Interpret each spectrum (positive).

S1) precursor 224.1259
big peaks at m/z 51.0224 [C4H3+], 77.0370 [C6H5+], 91.0540 [C7H7+].
mid-size peaks at m/z 53.0358, 59.0676, 65.0378 [C5H5+], 78.0404, 92.0614.
Assignment: Best ion formula, uncertain: C12H18NO3+. This scan alone may not settle the call. RT = 9 s

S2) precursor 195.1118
big peaks at m/z 56.0106, 65.0379 [C5H5+], 67.0286 [C3H3N2+], 70.0641 [C4H8N+].
mid-size peaks at m/z 54.0202, 66.0208, 68.0452, 98.0558.
small peaks at m/z 54.0399.
Assignment: Likely formula C10H14N2O2 ([M+H]+, ion C10H15N2O2+). RT = 52 s.
Candidates for C10H14N2O2 [M+H]+, with the chance of each: O=C1C2CCCN2C(=O)C2CCCN12: 0.46; something else: 0.54

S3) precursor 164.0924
big peaks at m/z 66.0210, 67.0284 [C3H3N2+ loss of C4H7N3], 79.0262, 80.0329.
mid-size peaks at m/z 51.0228 [C4H3+], 52.0180 [C3H2N+], 53.0107, 53.0282, 54.0228, 65.0117 [C3HN2+ loss of C4H9N3], 68.0476, 92.0269, 93.0296, 121.0487.
Assignment: [M+H]+ of C7H9N5; best candidate, uncertain: 6-dimethylaminopurine, CN(C)c1ncnc2nc[nH]c12. This scan alone may not settle the call. RT = 54 s.
Candidates for C7H9N5 [M+H]+, with the chance of each: 6-dimethylaminopurine, CN(C)c1ncnc2nc[nH]c12: 0.51; N,N-dimethylpurin-4-amine, CN(C)C12N=CN=CC1=NC=N2: 0.03; something else: 0.46

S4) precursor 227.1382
big peaks at m/z 68.0492 [C4H6N+].
mid-size peaks at m/z 53.0374 [C4H5+], 55.0179 [C3H3O+], 56.0460, 58.0641 [C3H8N+], 69.0517, 77.0363, 80.0483 [C5H6N+], 86.0597 [C4H8NO+].
small peaks at m/z 51.0206, 58.0278 [C2H4NO+], 123.0536.
Assignment: [M+H]+ of C11H18N2O3; a weak lead is cyclo(L-Leu-L-4-Hyp), CC(C)CC1NC(=O)C2CC(O)CN2C1=O or something close to it. RT = 58 s.
Candidates for C11H18N2O3 [M+H]+, with the chance of each: cyclo(L-Leu-L-4-Hyp), CC(C)CC1NC(=O)C2CC(O)CN2C1=O: 0.22; CC(C)CC1NC(=O)C2C(O)CCN2C1=O: 0.06; CCC(C)C1NC(=O)C2CC(O)CN2C1=O: 0.04; CCC(C)C1NC(=O)C2C(O)CCN2C1=O: 0.04; something else: 0.64

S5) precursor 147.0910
big peaks at m/z 51.0221 [C4H3+ loss of C5H8N2], 63.0202, 91.0532 [C7H7+ loss of C2H4N2], 104.0477 [C7H6N+ loss of C2H5N].
mid-size peaks at m/z 50.0155, 54.0334 [C3H4N+ loss of C6H7N], 66.0239, 66.0420, 67.0422, 77.0379 [C6H5+ loss of C3H6N2], 79.0359, 89.0345, 90.0406, 93.0453 [C5H5N2+ loss of C4H6].
Assignment: [M+H]+ of C9H10N2; best candidate, uncertain: Dimethylbenzimidazole, Cc1cc2nc[nH]c2cc1C. RT = 42 s.
Candidates for C9H10N2 [M+H]+, with the chance of each: Dimethylbenzimidazole, Cc1cc2nc[nH]c2cc1C: 0.69; something else: 0.31

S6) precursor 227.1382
big peaks at m/z 58.0660 [C3H8N+], 68.0491 [C4H6N+].
mid-size peaks at m/z 53.0367, 57.0211, 59.0683, 70.0262, 98.0462, 151.0449.
small peaks at m/z 67.0429, 69.0521, 72.0454, 86.0592, 93.0543, 132.0667 [C5H10NO3+ loss of C6H9N].
Assignment: [M+H]+ of C11H18N2O3; a weak lead is cyclo(L-Leu-L-4-Hyp), CC(C)CC1NC(=O)C2CC(O)CN2C1=O or something close to it. Likely class: Carboxylic acids and derivatives. RT = 58 s.
Candidates for C11H18N2O3 [M+H]+, with the chance of each: cyclo(L-Leu-L-4-Hyp), CC(C)CC1NC(=O)C2CC(O)CN2C1=O: 0.22; CC(C)CC1NC(=O)C2C(O)CCN2C1=O: 0.06; CCC(C)C1NC(=O)C2CC(O)CN2C1=O: 0.04; CCC(C)C1NC(=O)C2C(O)CCN2C1=O: 0.04; something else: 0.64

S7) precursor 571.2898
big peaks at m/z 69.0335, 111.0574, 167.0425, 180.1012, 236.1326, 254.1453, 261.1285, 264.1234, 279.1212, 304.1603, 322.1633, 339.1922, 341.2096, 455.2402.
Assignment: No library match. Formula: undetermined. RT = 49 s

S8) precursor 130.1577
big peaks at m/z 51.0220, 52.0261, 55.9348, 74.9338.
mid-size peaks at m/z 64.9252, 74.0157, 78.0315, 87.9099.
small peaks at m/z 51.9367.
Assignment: Best ion formula, uncertain: C8H20N+. This scan alone may not settle the call. Much of the strong signal is not assigned to this ion. RT = 10 s

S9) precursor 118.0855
big peaks at m/z 55.9337, 58.0636 [C3H8N+ loss of C2H4O2].
mid-size peaks at m/z 50.0137, 57.0575, 61.0050.
Assignment: Best ion formula, uncertain: C5H12NO2+. RT = 52 s

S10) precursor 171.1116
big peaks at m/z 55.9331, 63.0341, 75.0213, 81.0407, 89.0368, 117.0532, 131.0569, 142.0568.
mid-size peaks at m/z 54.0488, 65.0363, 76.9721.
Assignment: Best ion formula, uncertain: C8H15N2O2+. This scan alone may not settle the call. Much of the strong signal is not assigned to this ion. RT = 53 s

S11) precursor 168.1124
big peaks at m/z 54.0325 [C3H4N+], 56.0489 [C3H6N+], 65.0377 [C5H5+], 68.0500 [C4H6N+].
mid-size peaks at m/z 66.0325 [C4H4N+], 78.0308, 79.0388, 89.0342, 115.0501.
small peaks at m/z 51.0246.
Assignment: Likely formula C8H13N3O ([M+H]+, ion C8H14N3O+). RT = 56 s.
Candidates for C8H13N3O [M+H]+, with the chance of each: (dicyclopropylmethylideneamino)urea, NC(=O)NN=C(C1CC1)C1CC1: 0.14; N#CCCN(CCO)CCC#N: 0.03; something else: 0.83

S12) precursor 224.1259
big peaks at m/z 51.0219 [C4H3+], 65.0380 [C5H5+], 77.0381 [C6H5+], 89.0363, 91.0539 [C7H7+].
mid-size peaks at m/z 51.9389, 53.0359, 55.9347, 63.0225 [C5H3+], 64.0253, 79.0529 [C6H7+], 92.0530.
small peaks at m/z 58.0673.
Assignment: Best ion formula, uncertain: C12H18NO3+. This scan alone may not settle the call. RT = 7 s

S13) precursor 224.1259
big peaks at m/z 51.0228 [C4H3+], 58.0646 [C3H8N+], 65.0379 [C5H5+], 77.0361, 91.0511.
mid-size peaks at m/z 53.0377 [C4H5+], 63.0246, 78.0443, 92.0554, 103.0513, 134.0602 [C8H8NO+ loss of C4H10O2], 140.0473, 171.8093.
Assignment: The ion is C12H18NO3+. This scan alone may not settle the call. RT = 12 s

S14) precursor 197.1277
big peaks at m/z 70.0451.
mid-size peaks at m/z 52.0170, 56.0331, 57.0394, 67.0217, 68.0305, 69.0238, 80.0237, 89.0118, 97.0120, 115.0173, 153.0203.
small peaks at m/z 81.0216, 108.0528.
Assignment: Best ion formula, uncertain: C10H17N2O2+. This scan alone may not settle the call. Much of the strong signal is not assigned to this ion. RT = 59 s

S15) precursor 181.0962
big peaks at m/z 53.0368 [C4H5+], 55.0358, 64.9695, 68.0464, 70.0644 [C4H8N+].
mid-size peaks at m/z 55.9320, 56.0097, 71.0635.
Assignment: The ion is C9H13N2O2+. This scan alone may not settle the call. RT = 33 s

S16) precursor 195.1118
big peaks at m/z 57.0679, 68.0487 [C4H6N+], 70.0645 [C4H8N+], 77.0390 [C6H5+].
mid-size peaks at m/z 51.0224 [C4H3+], 53.0355, 54.0330 [C3H4N+], 78.0338 [C5H4N+], 90.9010, 98.0585 [C5H8NO+ loss of C5H7NO], 101.0369 [C8H5+ loss of C2H10N2O2], 139.0522.
Assignment: [M+H]+ of C10H14N2O2; a weak lead is O=C1C2CCCN2C(=O)C2CCCN12 or something close to it. RT = 53 s.
Candidates for C10H14N2O2 [M+H]+, with the chance of each: O=C1C2CCCN2C(=O)C2CCCN12: 0.69; C=CCC1NC(=O)C2CCCN2C1=O: 0.05; something else: 0.26

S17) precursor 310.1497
big peaks at m/z 71.0113, 71.0595 [C3H7N2+], 93.0321, 108.0397, 120.0418, 121.0481 [C4H9O4+], 122.0571.
mid-size peaks at m/z 69.0458 [C3H5N2+], 94.0396 [C4H4N3+], 108.0493, 123.0650, 149.0676, 162.0763, 164.0933 [C7H10N5+].
Assignment: [M+H]+ of C13H19N5O4; a weak lead is COC1C(CO)OC(n2cnc3c(N(C)C)ncnc32)C1O or something close to it. RT = 54 s.
Candidates for C13H19N5O4 [M+H]+, with the chance of each: COC1C(CO)OC(n2cnc3c(N(C)C)ncnc32)C1O: 0.14; COC1C(O)C(CO)OC1n1cnc2c(N(C)C)ncnc21: 0.05; COCC1OC(n2cnc3c(N(C)C)ncnc32)C(O)C1O (in silico): 0.05; something else: 0.76

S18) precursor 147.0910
big peaks at m/z 51.0227 [C4H3+ loss of C5H8N2], 63.0200, 77.0386 [C6H5+ phenyl].
mid-size peaks at m/z 50.0140, 52.0158, 52.0274, 54.0305, 65.0393 [C5H5+ loss of C4H6N2], 78.0322 [C5H4N+ loss of C4H7N], 79.0400, 91.0530 [C7H7+ loss of C2H4N2], 117.0545, 131.0573, 132.0654.
Assignment: [M+H]+ of C9H10N2, probably Dimethylbenzimidazole, Cc1cc2nc[nH]c2cc1C. RT = 54 s.
Candidates for C9H10N2 [M+H]+, with the chance of each: Dimethylbenzimidazole, Cc1cc2nc[nH]c2cc1C: 0.70; something else: 0.30

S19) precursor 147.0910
big peaks at m/z 51.0223 [C4H3+ loss of C5H8N2], 77.0378 [C6H5+ phenyl].
mid-size peaks at m/z 52.0308, 53.0360, 63.0206, 65.0375 [C5H5+ loss of C4H6N2], 78.0406, 89.0389 [C7H5+ loss of C2H6N2].
small peaks at m/z 66.0189, 66.0322, 79.0443, 91.0561, 132.0657.
Assignment: [M+H]+ of C9H10N2, probably Dimethylbenzimidazole, Cc1cc2nc[nH]c2cc1C. RT = 55 s.
Candidates for C9H10N2 [M+H]+, with the chance of each: Dimethylbenzimidazole, Cc1cc2nc[nH]c2cc1C: 0.73; something else: 0.27

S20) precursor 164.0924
big peaks at m/z 66.0202.
mid-size peaks at m/z 51.0208, 54.0199, 64.0062, 65.0140 [C3HN2+ loss of C4H9N3], 67.0290 [C3H3N2+ loss of C4H7N3], 68.0338, 79.0259, 80.0363, 80.9752, 94.0370, 95.0574, 113.0353, 120.0383.
Assignment: [M+H]+ of C7H9N5, probably 6-dimethylaminopurine, CN(C)c1ncnc2nc[nH]c12. This scan alone may not settle the call. RT = 54 s.
Candidates for C7H9N5 [M+H]+, with the chance of each: 6-dimethylaminopurine, CN(C)c1ncnc2nc[nH]c12: 0.75; N,N-dimethylpurin-4-amine, CN(C)C12N=CN=CC1=NC=N2: 0.04; something else: 0.21

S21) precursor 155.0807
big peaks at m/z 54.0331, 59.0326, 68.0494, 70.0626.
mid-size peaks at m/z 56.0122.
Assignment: Likely formula C7H10N2O2 ([M+H]+, ion C7H11N2O2+). Much of the strong signal is not assigned to this ion. RT = 30 s

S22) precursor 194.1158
big peaks at m/z 51.0226 [C4H3+], 67.0405, 69.0429, 77.0371 [C6H5+].
mid-size peaks at m/z 50.0161, 53.0364, 55.0177 [C3H3O+], 55.0272, 60.9811, 63.0222 [C5H3+], 72.9340, 79.0518, 92.0491 [C6H6N+], 107.0467.
Assignment: Likely formula C11H15NO2 ([M+H]+, ion C11H16NO2+). RT = 46 s

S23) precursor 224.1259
big peaks at m/z 51.0223 [C4H3+], 58.0635 [C3H8N+], 77.0377 [C6H5+], 91.0545 [C7H7+].
mid-size peaks at m/z 50.0124, 53.0357, 56.0511, 62.0157, 65.0378 [C5H5+], 78.0406.
small peaks at m/z 52.0278, 89.0349.
Assignment: The ion is C12H18NO3+. This scan alone may not settle the call. RT = 3 s

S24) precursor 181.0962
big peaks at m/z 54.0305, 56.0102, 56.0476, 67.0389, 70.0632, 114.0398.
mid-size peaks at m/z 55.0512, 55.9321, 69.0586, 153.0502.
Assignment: The ion is C9H13N2O2+. This scan alone may not settle the call. Much of the strong signal is not assigned to this ion. RT = 38 s

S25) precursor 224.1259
big peaks at m/z 51.0233 [C4H3+], 65.0389 [C5H5+], 77.0382 [C6H5+], 91.0537 [C7H7+].
mid-size peaks at m/z 66.0422, 89.0383 [C7H5+], 90.0396, 128.0588.
small peaks at m/z 79.0419.
Assignment: Best ion formula, uncertain: C12H18NO3+. This scan alone may not settle the call. RT = 12 s

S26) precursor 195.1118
big peaks at m/z 68.0489 [C4H6N+], 70.0638 [C4H8N+].
mid-size peaks at m/z 50.0136, 51.0204, 55.0192 [C3H3O+], 55.0387, 98.0594 [C5H8NO+ loss of C5H7NO], 110.0564, 176.0543, 182.8158.
Assignment: [M+H]+ of C10H14N2O2; a weak lead is O=C1C2CCCN2C(=O)C2CCCN12 or something close to it. RT = 52 s.
Candidates for C10H14N2O2 [M+H]+, with the chance of each: O=C1C2CCCN2C(=O)C2CCCN12: 0.58; C=CCC1NC(=O)C2CCCN2C1=O: 0.04; something else: 0.38

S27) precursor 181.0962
big peaks at m/z 56.0465, 70.0639 [C4H8N+].
mid-size peaks at m/z 53.0366, 55.0359, 68.0485 [C4H6N+].
small peaks at m/z 69.0307.
Assignment: The ion is C9H13N2O2+. This scan alone may not settle the call. RT = 34 s

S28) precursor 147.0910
big peaks at m/z 51.0229 [C4H3+ loss of C5H8N2], 77.0382 [C6H5+ phenyl], 92.0565, 131.0592 [C8H7N2+ loss of CH4].
mid-size peaks at m/z 52.0166 [C3H2N+ loss of C6H9N], 52.0282, 53.0372 [C4H5+ loss of C5H6N2], 63.0249, 65.0391 [C5H5+ loss of C4H6N2], 74.0150, 78.0383, 79.0296 [C4H3N2+ loss of C5H8], 91.0531 [C7H7+ loss of C2H4N2], 104.0485 [C7H6N+ loss of C2H5N].
Assignment: [M+H]+ of C9H10N2, probably Dimethylbenzimidazole, Cc1cc2nc[nH]c2cc1C. RT = 56 s.
Candidates for C9H10N2 [M+H]+, with the chance of each: Dimethylbenzimidazole, Cc1cc2nc[nH]c2cc1C: 0.71; something else: 0.29

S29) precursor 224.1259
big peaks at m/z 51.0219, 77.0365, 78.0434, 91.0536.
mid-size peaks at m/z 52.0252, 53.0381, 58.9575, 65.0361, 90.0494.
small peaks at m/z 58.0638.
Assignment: The ion is C12H18NO3+. This scan alone may not settle the call. Much of the strong signal is not assigned to this ion. RT = 16 s

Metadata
Organism or sample type: Antarctic bacteria
Instrument: Agilent QTOF
Preparation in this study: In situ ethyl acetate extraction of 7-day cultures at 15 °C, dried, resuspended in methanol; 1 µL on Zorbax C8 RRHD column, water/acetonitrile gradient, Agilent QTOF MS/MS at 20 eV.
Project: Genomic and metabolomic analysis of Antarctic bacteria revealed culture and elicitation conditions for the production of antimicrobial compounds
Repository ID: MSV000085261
